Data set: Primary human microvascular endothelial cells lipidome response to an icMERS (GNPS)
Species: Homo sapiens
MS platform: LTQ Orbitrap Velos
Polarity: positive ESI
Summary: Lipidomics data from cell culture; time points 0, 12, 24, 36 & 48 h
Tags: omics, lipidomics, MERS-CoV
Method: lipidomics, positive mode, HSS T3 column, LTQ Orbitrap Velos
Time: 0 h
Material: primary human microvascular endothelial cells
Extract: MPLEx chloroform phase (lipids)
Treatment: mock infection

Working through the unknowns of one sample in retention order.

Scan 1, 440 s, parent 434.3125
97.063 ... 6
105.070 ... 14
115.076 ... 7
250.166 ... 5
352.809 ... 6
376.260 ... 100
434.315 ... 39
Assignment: Small ions: 115.076 C6H11O2+, 105.070 C8H9+.

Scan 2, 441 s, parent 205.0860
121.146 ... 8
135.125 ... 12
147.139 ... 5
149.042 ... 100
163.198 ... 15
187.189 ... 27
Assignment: Best ion formula, uncertain: C12H13O3+. A better scan would help confirm this. Some main peaks are unassigned, so the spectrum may be mixed.

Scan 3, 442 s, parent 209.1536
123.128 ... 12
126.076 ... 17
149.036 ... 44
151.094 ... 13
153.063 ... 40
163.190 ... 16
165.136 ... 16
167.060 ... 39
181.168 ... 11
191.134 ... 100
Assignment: Ion formula C13H21O2+; adduct and structure open. A better scan would help confirm this. Some main peaks are unassigned, so the spectrum may be mixed.

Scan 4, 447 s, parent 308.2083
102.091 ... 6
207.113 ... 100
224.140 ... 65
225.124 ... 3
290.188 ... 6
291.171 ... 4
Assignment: Small ions: 102.091 C5H12NO+.

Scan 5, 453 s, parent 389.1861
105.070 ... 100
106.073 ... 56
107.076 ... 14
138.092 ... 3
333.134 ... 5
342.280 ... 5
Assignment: Small ions: 105.070 C8H9+. Ranked ion formulas (unconfirmed): C24H25N2O3+ (64% of fragment height). The first would be C24H24N2O3 as [M+H]+.

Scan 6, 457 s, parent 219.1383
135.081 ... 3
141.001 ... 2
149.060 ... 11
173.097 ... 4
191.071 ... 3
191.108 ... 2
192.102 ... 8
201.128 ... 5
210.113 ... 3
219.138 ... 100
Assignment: C14H19O2+; most likely C14H18O2 as [M+H]+. No structure assigned. (p = 0.86).
Fragment ions: 219.138: precursor | 201.128: C14H17O+ | 191.108: C12H15O2+ | 173.097: C12H13O+ | 149.060: C9H9O2+ | 135.081: C9H11O+

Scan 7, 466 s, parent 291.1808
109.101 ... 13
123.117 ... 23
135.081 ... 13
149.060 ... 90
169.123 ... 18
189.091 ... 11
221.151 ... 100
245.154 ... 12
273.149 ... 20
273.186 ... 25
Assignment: Small ions: 169.123 C10H17O2+, 123.117 C9H15+, 109.101 C8H13+.

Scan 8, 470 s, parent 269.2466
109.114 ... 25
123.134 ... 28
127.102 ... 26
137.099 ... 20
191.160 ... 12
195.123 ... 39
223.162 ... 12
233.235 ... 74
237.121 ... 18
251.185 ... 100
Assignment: Ion formula C17H33O2+; adduct and structure open. A better scan would help confirm this. Some main peaks are unassigned, so the spectrum may be mixed.

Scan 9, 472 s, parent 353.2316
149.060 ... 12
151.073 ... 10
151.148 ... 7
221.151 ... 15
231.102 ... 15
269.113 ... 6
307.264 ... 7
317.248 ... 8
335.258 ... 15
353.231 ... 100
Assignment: Small ions: 151.148 C11H19+.

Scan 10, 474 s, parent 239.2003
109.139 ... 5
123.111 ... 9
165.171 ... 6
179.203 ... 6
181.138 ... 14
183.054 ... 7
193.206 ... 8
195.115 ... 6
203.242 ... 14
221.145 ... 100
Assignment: Ion formula C15H27O2+; adduct and structure open. A better scan would help confirm this. Some main peaks are unassigned, so the spectrum may be mixed.

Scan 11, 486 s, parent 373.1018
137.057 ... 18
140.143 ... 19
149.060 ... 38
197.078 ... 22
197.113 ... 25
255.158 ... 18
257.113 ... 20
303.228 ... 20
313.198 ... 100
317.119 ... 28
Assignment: Small ions: 140.143 C9H18N+.

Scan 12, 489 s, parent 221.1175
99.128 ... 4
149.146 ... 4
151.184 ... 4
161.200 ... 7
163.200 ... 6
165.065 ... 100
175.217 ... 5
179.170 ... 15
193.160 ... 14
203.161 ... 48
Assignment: Ion formula C13H17O3+; adduct and structure open. A better scan would help confirm this. Some main peaks are unassigned, so the spectrum may be mixed.

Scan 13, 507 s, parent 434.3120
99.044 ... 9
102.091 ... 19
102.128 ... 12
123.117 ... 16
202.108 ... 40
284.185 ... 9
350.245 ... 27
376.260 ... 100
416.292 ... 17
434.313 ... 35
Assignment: Small ions: 123.117 C9H15+, 102.128 C6H16N+, 102.091 C5H12NO+, 99.044 C5H7O2+.

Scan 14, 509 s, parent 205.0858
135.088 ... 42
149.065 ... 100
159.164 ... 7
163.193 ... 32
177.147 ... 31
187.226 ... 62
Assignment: Best ion formula, uncertain: C12H13O3+. A better scan would help confirm this. Some main peaks are unassigned, so the spectrum may be mixed.

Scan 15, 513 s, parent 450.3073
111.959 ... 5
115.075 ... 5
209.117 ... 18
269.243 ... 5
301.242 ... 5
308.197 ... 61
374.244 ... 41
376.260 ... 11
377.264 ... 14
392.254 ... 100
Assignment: Not annotated.

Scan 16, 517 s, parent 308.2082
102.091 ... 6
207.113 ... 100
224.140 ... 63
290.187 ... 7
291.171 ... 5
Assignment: No annotation.

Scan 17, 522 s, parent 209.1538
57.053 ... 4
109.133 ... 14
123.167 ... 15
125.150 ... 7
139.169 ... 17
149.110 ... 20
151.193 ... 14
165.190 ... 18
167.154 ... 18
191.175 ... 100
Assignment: Ion formula C13H21O2+; adduct and structure open. A better scan would help confirm this. Some main peaks are unassigned, so the spectrum may be mixed.

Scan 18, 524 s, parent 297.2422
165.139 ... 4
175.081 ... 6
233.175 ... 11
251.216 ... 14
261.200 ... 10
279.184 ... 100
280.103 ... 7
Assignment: Ion formula C18H33O3+; adduct and structure open. A better scan would help confirm this. Some main peaks are unassigned, so the spectrum may be mixed.

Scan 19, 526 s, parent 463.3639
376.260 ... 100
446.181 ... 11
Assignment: Ranked ion formulas (unconfirmed): C26H47N4O3+ (58% of fragment height).

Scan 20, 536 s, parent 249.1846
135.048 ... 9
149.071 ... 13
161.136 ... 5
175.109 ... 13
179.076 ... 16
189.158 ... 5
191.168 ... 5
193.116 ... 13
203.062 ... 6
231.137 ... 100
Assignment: Ion formula C16H25O2+; adduct and structure open. A better scan would help confirm this. Some main peaks are unassigned, so the spectrum may be mixed.

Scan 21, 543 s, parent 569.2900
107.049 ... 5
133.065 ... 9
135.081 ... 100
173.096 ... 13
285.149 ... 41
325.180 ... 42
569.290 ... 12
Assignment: Tentatively CC(C)(c1ccc(O)cc1)c1ccc(OCC(O)COc2ccc(C(C)(C)c3ccc(OCC4CO4)cc3)cc2)cc1 or a related isomer (C36H40O6, [M+H]+). (p = 0.51).
Fragment ions: 569.290: precursor | 325.180: C21H25O3+ | 285.149: C18H21O3+ | 173.096: C12H13O+ | 135.081: C9H11O+ | 133.065: C9H9O+ | 107.049: C7H7O+
Chance of each structure for C36H40O6 [M+H]+: CC1(C)c2ccc(cc2)OCC(O)COc2ccc(cc2)C(C)(C)c2ccc(cc2)OCC(O)COc2ccc1cc2, p=30% | CC(C)(c1ccc(O)cc1)c1ccc(OCC(O)COc2ccc(C(C)(C)c3ccc(OCC4CO4)cc3)cc2)cc1, p=25% | something else, p=45%

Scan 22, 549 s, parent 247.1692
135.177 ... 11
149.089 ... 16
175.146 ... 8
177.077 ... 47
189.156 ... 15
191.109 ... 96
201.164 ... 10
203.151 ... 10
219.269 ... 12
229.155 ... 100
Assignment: Ion formula C16H23O2+; adduct and structure open. A better scan would help confirm this. Some main peaks are unassigned, so the spectrum may be mixed.

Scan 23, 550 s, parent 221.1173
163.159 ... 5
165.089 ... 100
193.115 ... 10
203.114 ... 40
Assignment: Ion formula C13H17O3+; adduct and structure open. A better scan would help confirm this. Some main peaks are unassigned, so the spectrum may be mixed.

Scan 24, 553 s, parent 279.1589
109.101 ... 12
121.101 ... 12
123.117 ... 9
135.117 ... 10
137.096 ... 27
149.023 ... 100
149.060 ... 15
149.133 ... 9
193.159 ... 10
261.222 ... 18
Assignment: C16H23O4+; most likely C16H22O4 as [M+H]+. No structure assigned. Class: Benzene and substituted derivatives. (p = 1.00).
Fragment ions: 193.159: C13H21O+ | 149.133: C11H17+ | 149.060: C9H9O2+ | 149.023: C8H5O3+ | 137.096: C9H13O+ | 135.117: C10H15+ | 123.117: C9H15+ | 121.101: C9H13+ | 109.101: C8H13+
Chance of each structure for C16H22O4 [M+H]+: Dibutyl phthalate, CCCCOC(=O)c1ccccc1C(=O)OCCCC, p=23% | Diisobutyl phthalate, CC(C)COC(=O)c1ccccc1C(=O)OCC(C)C, p=12% | Octyl hydrogen phthalate, CCCCCCCCOC(=O)c1ccccc1C(=O)O, p=9% | MEHP, CCCCC(CC)COC(=O)c1ccccc1C(=O)O, p=8% | di-sec-butyl phthalate, CCC(C)OC(=O)c1ccccc1C(=O)OC(C)CC, p=5% | something else, p=43%

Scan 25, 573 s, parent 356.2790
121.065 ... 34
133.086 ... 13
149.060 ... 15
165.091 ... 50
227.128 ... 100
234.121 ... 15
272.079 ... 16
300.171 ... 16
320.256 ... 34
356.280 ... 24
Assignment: C20H38NO4+; most likely C20H34O4 as [M+NH4]+. No structure assigned. (p = 0.81).
Fragment ions: 356.280: precursor | 227.128: C12H19O4+ | 165.091: C10H13O2+ | 149.060: C9H9O2+ | 121.065: C8H9O+
Chance of each structure for C20H34O4 [M+NH4]+: CC(C)(C)CC(C)(C)c1ccc(OCCOCCOCCO)cc1, p=31% | 2-[2-(2-octoxyethoxy)ethoxy]ethoxybenzene, CCCCCCCCOCCOCCOCCOc1ccccc1, p=5% | something else, p=64%

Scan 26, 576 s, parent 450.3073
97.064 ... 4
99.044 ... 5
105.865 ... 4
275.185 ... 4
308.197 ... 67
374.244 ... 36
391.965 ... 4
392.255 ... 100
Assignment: No confident match or formula.

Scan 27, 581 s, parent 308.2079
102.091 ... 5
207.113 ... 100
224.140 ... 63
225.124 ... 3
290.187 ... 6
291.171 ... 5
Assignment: No annotation.

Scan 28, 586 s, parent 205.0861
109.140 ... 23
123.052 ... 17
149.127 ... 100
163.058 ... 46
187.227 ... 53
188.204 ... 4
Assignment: Best ion formula, uncertain: C12H13O3+. A better scan would help confirm this. Some main peaks are unassigned, so the spectrum may be mixed.

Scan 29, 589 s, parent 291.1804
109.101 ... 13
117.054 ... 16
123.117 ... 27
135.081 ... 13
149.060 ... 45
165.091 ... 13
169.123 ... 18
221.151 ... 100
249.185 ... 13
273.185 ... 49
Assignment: Best ion formula, uncertain: C14H27O6+. The call may need more than this one scan.

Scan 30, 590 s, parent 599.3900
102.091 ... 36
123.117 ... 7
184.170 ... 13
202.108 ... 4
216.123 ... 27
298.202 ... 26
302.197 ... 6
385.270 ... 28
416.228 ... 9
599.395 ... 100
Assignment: Ranked ion formulas (unconfirmed): C31H55N2O9+ (96% of fragment height). If C31H55N2O9+: fragments: 416.228 C20H34NO8+, 385.270 C20H37N2O5+, 302.197 C15H28NO5+, 298.202 C16H28NO4+, 216.123 C10H18NO4+, 202.108 C9H16NO4+, 184.170 C11H22NO+, 123.117 C9H15+, 102.091 C5H12NO+.

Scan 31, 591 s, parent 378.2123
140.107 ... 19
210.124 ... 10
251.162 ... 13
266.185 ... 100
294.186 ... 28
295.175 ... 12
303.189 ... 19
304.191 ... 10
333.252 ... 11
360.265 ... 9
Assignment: Small ions: 140.107 C8H14NO+.

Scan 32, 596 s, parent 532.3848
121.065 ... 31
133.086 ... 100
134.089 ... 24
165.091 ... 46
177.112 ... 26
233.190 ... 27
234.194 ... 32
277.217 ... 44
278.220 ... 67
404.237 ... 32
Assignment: Tentatively CC(C)(C)CC(C)(C)c1ccc(OCCOCCOCCOCCOCCOCCOCCO)cc1 or a related isomer (C28H50O8, [M+NH4]+). (p = 0.52).
Fragment ions: 277.217: C18H29O2+ | 233.190: C16H25O+ | 165.091: C10H13O2+ | 121.065: C8H9O+
Chance of each structure for C28H50O8 [M+NH4]+: CC(C)(C)CC(C)(C)c1ccc(OCCOCCOCCOCCOCCOCCOCCO)cc1, p=42% | CCCCCC(C)(C)c1ccc(OCCOCCOCCOCCOCCOCCOCCO)cc1, p=3% | something else, p=55%

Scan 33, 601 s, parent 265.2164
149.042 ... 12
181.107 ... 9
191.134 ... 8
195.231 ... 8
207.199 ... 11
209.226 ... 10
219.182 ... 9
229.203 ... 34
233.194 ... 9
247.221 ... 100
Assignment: Ion formula C17H29O2+; adduct and structure open. A better scan would help confirm this. Some main peaks are unassigned, so the spectrum may be mixed.

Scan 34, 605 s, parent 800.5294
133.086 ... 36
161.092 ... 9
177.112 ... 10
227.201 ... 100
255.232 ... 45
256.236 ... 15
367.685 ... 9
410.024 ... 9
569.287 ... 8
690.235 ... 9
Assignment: Best ion formula, uncertain: C42H70N7O8+. Another ion of the same compound would help confirm this. (p = 0.51).
Fragment ions: 569.287: C31H41N2O8+ | 255.232: C16H31O2+ | 227.201: C14H27O2+ | 161.092: C6H13N2O3+
